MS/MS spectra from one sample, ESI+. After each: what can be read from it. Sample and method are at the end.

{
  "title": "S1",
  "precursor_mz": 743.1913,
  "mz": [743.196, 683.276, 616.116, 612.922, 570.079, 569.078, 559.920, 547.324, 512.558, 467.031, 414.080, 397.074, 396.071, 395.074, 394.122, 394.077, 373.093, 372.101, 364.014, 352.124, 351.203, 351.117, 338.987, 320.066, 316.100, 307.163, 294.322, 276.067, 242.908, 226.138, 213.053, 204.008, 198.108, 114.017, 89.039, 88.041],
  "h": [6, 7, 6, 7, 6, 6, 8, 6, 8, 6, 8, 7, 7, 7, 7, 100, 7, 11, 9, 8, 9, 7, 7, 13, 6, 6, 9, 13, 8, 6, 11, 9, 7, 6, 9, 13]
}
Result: By mass alone: 114.017 C4H4NO3+, 89.039 C7H5+. RT = 199 s

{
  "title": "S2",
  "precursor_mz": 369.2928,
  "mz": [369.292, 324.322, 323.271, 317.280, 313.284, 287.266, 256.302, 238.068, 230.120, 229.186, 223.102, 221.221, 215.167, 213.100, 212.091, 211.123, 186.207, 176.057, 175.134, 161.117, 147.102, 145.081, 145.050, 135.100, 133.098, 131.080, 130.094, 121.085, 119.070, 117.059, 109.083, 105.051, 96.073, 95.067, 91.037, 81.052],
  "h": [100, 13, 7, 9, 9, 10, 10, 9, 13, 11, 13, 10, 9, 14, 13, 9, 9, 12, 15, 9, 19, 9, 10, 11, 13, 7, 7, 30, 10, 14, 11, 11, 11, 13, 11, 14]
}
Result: By mass alone: 147.102 C7H15O3+, 121.085 C5H13O3+, 119.070 C5H11O3+. RT = 405 s

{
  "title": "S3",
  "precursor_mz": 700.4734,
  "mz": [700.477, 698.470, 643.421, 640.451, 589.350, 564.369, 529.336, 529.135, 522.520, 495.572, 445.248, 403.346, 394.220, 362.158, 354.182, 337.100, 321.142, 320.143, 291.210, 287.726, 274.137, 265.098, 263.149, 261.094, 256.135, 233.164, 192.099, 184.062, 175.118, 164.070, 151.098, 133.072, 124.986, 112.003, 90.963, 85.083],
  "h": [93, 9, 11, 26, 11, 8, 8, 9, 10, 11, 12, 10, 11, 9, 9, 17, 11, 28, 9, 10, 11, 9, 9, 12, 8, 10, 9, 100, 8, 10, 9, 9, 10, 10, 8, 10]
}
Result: Precursor loses C2H4O2 to 640.451. By mass alone: 112.003 C4H2NO3+. RT = 422 s

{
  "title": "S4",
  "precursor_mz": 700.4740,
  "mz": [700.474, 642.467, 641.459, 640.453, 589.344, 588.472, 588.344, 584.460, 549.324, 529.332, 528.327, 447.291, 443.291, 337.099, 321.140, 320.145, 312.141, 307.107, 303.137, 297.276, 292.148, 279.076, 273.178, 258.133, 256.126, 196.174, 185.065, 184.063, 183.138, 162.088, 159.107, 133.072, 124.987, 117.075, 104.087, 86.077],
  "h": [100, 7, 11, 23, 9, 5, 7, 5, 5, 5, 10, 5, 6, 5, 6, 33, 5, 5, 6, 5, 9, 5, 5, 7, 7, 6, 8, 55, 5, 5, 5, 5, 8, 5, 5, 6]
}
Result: Precursor loses C2H4O2 to 640.453. RT = 425 s

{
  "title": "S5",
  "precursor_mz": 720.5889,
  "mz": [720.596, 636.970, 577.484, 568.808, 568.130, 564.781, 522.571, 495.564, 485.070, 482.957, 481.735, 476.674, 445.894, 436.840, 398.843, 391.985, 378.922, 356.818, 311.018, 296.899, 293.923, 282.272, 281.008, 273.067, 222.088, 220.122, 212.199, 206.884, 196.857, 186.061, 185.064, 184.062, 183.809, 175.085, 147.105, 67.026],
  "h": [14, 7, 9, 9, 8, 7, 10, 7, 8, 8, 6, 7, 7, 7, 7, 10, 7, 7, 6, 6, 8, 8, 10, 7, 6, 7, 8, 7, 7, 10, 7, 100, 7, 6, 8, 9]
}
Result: Best ion formula, uncertain: C40H83NO7P+. RT = 465 s.
Annotated peaks: 720.596 = C40H83NO7P+ (precursor); 222.088 = C8H17NO4P+; 184.062 = C8H10NO4+

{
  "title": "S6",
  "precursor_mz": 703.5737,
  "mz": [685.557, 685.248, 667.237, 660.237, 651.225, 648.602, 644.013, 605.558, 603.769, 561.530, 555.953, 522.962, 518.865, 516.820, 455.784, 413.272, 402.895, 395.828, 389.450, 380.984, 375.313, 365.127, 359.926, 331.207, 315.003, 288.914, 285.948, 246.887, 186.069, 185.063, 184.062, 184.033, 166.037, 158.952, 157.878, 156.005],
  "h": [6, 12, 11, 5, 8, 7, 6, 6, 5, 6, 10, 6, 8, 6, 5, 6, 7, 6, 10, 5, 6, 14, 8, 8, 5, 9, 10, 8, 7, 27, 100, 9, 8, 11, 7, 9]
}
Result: Best ion formula, uncertain: C39H80N2O6P+. RT = 470 s

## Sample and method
MS platform: maXis
Study design: Cross-sectional and some longitudinal sputum samples from adult patients were profiled by untargeted LC-MS/MS to relate sputum metabolome to disease severity and microbiome. Samples were extracted with ethyl acetate/methanol and with ethanol.
Method: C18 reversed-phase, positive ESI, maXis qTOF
Run type: blank
Title: Cross Sectional CF Sputum Samples
